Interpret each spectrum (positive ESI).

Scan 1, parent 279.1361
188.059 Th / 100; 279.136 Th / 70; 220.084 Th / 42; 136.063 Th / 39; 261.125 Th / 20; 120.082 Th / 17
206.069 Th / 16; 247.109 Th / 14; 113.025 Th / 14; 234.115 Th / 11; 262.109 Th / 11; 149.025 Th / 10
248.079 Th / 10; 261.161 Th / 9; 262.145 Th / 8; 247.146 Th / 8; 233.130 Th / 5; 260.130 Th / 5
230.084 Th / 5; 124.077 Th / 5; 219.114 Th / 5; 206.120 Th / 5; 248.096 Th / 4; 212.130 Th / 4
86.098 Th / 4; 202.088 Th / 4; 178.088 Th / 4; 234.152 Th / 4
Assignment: Best ion formula, uncertain: C14H19N2O4+. This scan alone may not settle the call. Eluted at 239 s.

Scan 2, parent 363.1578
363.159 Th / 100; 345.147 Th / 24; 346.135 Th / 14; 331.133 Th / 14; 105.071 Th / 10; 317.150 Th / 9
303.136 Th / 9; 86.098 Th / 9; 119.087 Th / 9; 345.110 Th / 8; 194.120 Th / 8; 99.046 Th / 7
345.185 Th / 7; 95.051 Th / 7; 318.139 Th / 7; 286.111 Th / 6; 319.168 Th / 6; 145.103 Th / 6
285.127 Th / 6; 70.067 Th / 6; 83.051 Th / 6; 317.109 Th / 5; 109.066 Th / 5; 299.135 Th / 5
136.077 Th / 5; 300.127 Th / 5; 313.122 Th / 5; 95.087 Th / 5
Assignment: Best ion formula, uncertain: C18H23N2O6+. This scan alone may not settle the call. Estimated probability 0.80. Eluted at 240 s.
Peak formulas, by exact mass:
- 70.067 = C4H8N+
- 83.051 = C5H7O+
- 86.098 = C5H12N+
- 95.051 = C6H7O+
- 95.087 = C7H11+
- 99.046 = C5H7O2+
- 105.071 = C8H9+
- 109.066 = C7H9O+
- 119.087 = C9H11+
- 136.077 = C8H10NO+
- 194.120 = C11H16NO2+
- 285.127 = C16H17N2O3+ (loss of C2H6O3)
- 286.111 = C16H16NO4+ (loss of C2H7NO2)
- 300.127 = C17H18NO4+ (loss of CH5NO2)
- 303.136 = C16H19N2O4+ (loss of C2H4O2)
- 313.122 = C17H17N2O4+ (loss of CH6O2)
- 319.168 = C17H23N2O4+ (loss of CO2)
- 331.133 = C17H19N2O5+ (loss of CH4O)
- 345.147 = C18H21N2O5+ (loss of H2O)
- 363.159 = C18H23N2O6+ precursor

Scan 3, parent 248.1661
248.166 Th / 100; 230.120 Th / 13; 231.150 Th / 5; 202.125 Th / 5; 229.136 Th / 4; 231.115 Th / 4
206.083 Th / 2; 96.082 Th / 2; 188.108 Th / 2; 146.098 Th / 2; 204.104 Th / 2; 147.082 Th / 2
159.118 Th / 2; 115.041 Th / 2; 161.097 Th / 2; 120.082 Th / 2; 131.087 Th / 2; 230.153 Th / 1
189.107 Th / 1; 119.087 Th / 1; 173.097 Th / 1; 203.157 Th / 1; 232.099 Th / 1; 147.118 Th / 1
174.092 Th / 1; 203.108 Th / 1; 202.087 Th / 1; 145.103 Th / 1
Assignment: The ion is C15H22NO2+. Eluted at 241 s.

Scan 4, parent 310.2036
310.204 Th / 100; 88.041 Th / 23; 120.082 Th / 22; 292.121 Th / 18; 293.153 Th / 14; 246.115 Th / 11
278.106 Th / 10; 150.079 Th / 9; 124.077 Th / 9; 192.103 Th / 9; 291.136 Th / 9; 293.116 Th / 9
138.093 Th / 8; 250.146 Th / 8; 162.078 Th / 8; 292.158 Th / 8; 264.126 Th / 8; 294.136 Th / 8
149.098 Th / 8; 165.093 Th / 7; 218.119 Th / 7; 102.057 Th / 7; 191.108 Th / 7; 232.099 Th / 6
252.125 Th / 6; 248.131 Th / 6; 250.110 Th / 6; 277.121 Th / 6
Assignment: C17H28NO4+; most likely C17H27NO4 as [M+H]+. No structure assigned. Estimated probability 0.85. Eluted at 241 s.
Peak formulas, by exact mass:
- 88.041 = C3H6NO2+
- 102.057 = C4H8NO2+
- 120.082 = C8H10N+
- 124.077 = C7H10NO+
- 138.093 = C8H12NO+
- 149.098 = C10H13O+
- 162.078 = C6H12NO4+
- 165.093 = C10H13O2+
- 191.108 = C12H15O2+
- 192.103 = C11H14NO2+
- 248.131 = C14H18NO3+ (loss of C3H10O)
- 250.146 = C14H20NO3+ (loss of C3H8O)
- 252.125 = C13H18NO4+ (loss of C4H10)
- 310.204 = C17H28NO4+ precursor

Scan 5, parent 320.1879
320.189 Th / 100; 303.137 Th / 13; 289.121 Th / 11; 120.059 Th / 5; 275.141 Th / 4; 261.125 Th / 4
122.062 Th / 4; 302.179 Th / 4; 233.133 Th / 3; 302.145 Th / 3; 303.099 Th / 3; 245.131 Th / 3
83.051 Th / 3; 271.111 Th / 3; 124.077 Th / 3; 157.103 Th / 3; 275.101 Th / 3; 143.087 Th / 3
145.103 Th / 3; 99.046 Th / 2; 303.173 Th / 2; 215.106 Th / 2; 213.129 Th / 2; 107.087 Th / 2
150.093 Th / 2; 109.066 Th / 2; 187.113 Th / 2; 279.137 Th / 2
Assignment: Mass differences fit H2O to 302.179. Low-mass fragments fit 157.103 C12H13+, 143.087 C11H11+, 124.077 C7H10NO+, 122.062 C7H8NO+, 109.066 C7H9O+, 107.087 C8H11+, 99.046 C5H7O2+, 83.051 C5H7O+. Formula: undetermined. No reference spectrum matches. Eluted at 242 s.

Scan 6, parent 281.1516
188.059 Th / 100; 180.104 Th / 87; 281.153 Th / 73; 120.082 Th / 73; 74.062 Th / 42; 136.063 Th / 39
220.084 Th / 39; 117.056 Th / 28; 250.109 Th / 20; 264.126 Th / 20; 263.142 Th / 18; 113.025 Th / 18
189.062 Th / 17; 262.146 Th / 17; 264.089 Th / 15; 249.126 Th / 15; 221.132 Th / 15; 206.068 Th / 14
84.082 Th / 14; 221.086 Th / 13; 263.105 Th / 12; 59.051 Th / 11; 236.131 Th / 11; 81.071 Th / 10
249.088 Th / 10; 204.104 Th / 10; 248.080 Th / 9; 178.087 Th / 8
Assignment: C14H21N2O4+; most likely C14H20N2O4 as [M+H]+. No structure assigned. Estimated probability 0.98. Eluted at 242 s.
Peak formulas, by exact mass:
- 59.051 = C3H7O+
- 74.062 = C3H8NO+
- 81.071 = C6H9+
- 84.082 = C5H10N+
- 113.025 = C5H5O3+
- 117.056 = C5H9O3+
- 120.082 = C8H10N+
- 178.087 = C10H12NO2+
- 180.104 = C10H14NO2+
- 204.104 = C12H14NO2+ (loss of C2H7NO2)
- 221.132 = C12H17N2O2+ (loss of C2H4O2)
- 236.131 = C13H18NO3+ (loss of CH3NO)
- 249.126 = C13H17N2O3+ (loss of CH4O)
- 250.109 = C13H16NO4+ (loss of CH5N)
- 263.142 = C14H19N2O3+ (loss of H2O)
- 264.126 = C14H18NO4+ (loss of NH3)
- 281.153 = C14H21N2O4+ precursor

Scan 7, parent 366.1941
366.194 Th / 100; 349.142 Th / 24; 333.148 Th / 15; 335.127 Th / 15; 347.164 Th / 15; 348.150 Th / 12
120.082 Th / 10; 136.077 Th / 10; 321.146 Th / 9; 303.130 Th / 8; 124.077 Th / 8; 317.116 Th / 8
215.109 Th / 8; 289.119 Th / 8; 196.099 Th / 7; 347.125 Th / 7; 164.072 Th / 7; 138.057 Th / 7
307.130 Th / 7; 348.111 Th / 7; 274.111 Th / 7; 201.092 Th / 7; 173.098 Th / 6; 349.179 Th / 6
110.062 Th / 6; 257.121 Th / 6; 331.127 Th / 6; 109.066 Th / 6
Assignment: Likely metal adduct ion. Estimated probability 0.54. Eluted at 242 s.

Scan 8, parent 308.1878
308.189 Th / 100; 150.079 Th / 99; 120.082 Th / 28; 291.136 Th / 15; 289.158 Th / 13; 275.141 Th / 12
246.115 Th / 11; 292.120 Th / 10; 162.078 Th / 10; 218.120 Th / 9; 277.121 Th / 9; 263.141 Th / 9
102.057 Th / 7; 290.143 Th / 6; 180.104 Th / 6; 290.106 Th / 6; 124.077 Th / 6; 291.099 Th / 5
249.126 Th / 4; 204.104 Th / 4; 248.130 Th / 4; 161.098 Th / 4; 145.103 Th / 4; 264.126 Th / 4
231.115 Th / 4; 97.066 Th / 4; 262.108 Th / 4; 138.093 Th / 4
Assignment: Low-mass fragments fit 150.079 C6H8N5+, 124.077 C7H10NO+, 120.082 C8H10N+, 102.057 C4H8NO2+. Possible markers: 120.082 (phenylalanine immonium). Formula: undetermined. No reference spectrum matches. Eluted at 244 s.

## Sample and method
Listed for the study as a whole: Synechococcus, environmental samples
Mass spectrometer: Q Exactive
This injection: material: marine DOM; method: Pos mode, MS2
Title: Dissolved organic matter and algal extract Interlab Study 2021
